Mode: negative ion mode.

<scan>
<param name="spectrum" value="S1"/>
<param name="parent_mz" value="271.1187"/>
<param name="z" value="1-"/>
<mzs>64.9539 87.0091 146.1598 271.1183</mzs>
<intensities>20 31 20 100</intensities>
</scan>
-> Composition C13H19O6-; not identified further. A better scan would help confirm this. RT 17.9 min. Energy setting: 30.

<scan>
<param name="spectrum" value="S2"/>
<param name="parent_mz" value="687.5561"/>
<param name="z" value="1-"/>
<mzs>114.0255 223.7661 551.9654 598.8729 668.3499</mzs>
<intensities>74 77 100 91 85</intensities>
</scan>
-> Likely inorganic or metal-containing ion. RT 17.9 min. Energy setting: 30.

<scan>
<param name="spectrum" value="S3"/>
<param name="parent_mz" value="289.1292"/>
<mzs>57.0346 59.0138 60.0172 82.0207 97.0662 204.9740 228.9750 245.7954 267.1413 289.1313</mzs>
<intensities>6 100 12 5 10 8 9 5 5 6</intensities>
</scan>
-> Best ion formula, uncertain: C13H21O7-. A better scan would help confirm this. The spectrum may be mixed. RT 17.9 min. Energy setting: 30.
Assigned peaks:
57.0346: C3H5O-
59.0138: C2H3O2-
97.0662: C6H9O-
289.1313: C13H21O7- precursor

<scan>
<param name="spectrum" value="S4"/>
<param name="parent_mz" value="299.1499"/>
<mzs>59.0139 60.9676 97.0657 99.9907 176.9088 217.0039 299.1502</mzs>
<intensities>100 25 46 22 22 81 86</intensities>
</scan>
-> Composition C15H23O6-; not identified further. This ion alone may not settle the call. The spectrum may be mixed. RT 17.9 min. Energy setting: 30.

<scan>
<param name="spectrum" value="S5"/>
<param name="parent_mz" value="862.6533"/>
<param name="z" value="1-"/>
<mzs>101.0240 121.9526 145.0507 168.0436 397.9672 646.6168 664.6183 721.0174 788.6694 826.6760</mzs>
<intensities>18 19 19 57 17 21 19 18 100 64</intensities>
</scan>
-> Composition C47H93NO10P-; not identified further. A better scan would help confirm this. RT 17.9 min. Energy setting: 30.

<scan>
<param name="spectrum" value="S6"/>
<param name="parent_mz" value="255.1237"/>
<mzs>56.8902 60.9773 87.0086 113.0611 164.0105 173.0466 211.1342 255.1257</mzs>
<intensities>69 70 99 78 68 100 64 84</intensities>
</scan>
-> Composition C13H19O5-; not identified further. A better scan would help confirm this. The spectrum may be mixed. RT 17.9 min. Energy setting: 30.

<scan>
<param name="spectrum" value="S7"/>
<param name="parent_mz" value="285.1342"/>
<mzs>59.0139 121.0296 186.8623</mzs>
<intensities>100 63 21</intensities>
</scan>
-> Best ion formula, uncertain: C14H21O6-. The spectrum may be mixed. RT 17.9 min. Energy setting: 30.
Assigned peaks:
59.0139: C2H3O2-
121.0296: C7H5O2-

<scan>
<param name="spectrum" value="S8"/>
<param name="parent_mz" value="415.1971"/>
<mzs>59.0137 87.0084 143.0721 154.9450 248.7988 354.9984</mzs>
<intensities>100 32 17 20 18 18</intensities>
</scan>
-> Best ion formula, uncertain: C20H31O9-. The spectrum may be mixed. RT 17.9 min. Energy setting: 30.
Assigned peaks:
59.0137: C2H3O2-
87.0084: C3H3O3-
143.0721: C7H11O3-

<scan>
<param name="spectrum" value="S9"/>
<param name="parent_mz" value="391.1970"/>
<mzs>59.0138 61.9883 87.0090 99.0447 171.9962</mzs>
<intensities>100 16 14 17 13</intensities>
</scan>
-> Best ion formula, uncertain: C18H31O9-. The spectrum may be mixed. RT 17.9 min. Energy setting: 30.
Assigned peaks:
59.0138: C2H3O2-
87.0090: C3H3O3-
99.0447: C5H7O2-

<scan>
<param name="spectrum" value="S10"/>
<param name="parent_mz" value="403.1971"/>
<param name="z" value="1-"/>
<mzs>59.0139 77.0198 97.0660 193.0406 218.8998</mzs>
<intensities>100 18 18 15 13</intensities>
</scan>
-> Best ion formula, uncertain: C19H31O9-. The spectrum may be mixed. RT 17.9 min. Energy setting: 30.
Assigned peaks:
59.0139: C2H3O2-
97.0660: C6H9O-

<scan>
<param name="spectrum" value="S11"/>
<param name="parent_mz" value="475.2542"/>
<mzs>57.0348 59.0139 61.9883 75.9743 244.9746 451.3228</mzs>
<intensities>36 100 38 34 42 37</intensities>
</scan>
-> Composition C23H39O10-; not identified further. This ion alone may not settle the call. Some main peaks are unassigned, so the spectrum may be mixed. The spectrum may be mixed. RT 17.9 min. Energy setting: 30.

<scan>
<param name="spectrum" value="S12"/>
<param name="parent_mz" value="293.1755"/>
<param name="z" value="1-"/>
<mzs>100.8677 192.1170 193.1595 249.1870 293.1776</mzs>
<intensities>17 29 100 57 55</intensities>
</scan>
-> Ion C17H25O4-, likely [M-H]- of C17H26O4; structure open. RT 17.9 min. Energy setting: 30.
Assigned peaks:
193.1595: C13H21O-
249.1870: C16H25O2-
293.1776: C17H25O4- precursor

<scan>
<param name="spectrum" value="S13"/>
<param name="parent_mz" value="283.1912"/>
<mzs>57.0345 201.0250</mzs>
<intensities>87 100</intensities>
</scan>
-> Composition C16H27O4-; not identified further. A better scan would help confirm this. The spectrum may be mixed. RT 17.9 min. Energy setting: 30.

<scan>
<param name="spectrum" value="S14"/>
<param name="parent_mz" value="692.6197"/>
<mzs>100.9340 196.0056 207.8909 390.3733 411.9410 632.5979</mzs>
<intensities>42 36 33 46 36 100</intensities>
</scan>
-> Best ion formula, uncertain: C43H82NO5-. RT 17.9 min. Energy setting: 30.
Assigned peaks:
390.3733: C26H48NO-
632.5979: C41H78NO3-

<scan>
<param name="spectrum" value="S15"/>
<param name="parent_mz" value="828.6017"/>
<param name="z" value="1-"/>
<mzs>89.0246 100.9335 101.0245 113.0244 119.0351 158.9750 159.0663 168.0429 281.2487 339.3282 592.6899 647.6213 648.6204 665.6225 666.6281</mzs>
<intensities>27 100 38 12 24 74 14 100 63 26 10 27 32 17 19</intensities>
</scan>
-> Formula: undetermined. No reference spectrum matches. RT 18.0 min. Energy setting: 30.

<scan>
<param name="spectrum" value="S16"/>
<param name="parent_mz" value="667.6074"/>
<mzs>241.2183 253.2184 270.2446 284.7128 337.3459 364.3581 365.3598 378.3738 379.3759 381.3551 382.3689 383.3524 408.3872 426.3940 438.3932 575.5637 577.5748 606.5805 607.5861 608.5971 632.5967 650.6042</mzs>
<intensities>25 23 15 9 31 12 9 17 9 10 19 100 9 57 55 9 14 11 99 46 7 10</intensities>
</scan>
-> Composition C41H80NO5-; not identified further. What was isolated is the M+1 isotope of that ion. The spectrum may be mixed. RT 18.0 min. Energy setting: 30.

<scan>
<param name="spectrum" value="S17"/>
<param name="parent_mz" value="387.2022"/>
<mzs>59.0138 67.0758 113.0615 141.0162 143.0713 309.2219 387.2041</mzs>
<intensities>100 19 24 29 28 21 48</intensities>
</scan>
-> Best ion formula, uncertain: C19H31O8-. The spectrum may be mixed. RT 18.0 min. Energy setting: 30.
Assigned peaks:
59.0138: C2H3O2-
113.0615: C6H9O2-
143.0713: C7H11O3-
387.2041: C19H31O8- precursor

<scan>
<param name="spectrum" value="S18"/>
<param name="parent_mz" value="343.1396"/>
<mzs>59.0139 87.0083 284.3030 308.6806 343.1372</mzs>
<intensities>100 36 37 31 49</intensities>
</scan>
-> Best ion formula, uncertain: C16H23O8-. The spectrum may be mixed. RT 18.0 min. Energy setting: 30.
Assigned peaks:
59.0139: C2H3O2-
87.0083: C3H3O3-
343.1372: C16H23O8- precursor

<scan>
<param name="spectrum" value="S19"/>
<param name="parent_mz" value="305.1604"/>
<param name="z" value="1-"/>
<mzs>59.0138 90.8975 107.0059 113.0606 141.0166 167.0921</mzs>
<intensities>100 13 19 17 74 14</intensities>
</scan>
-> Best ion formula, uncertain: C14H25O7-. A better scan would help confirm this. The spectrum may be mixed. RT 18.0 min. Energy setting: 30.
Assigned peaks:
59.0138: C2H3O2-
113.0606: C6H9O2-
167.0921: C6H15O5-

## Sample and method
Organism: Caenorhabditis elegans
Instrument: Thermo Orbitrap ID-X Tribrid
Medium: NGM plates with OP50, 51 mM NaCl
Method: negative mode lipidomics, C18
Genotype: wild type
Time: day 1 adult
Material: whole worms (day 1 adults)
Sample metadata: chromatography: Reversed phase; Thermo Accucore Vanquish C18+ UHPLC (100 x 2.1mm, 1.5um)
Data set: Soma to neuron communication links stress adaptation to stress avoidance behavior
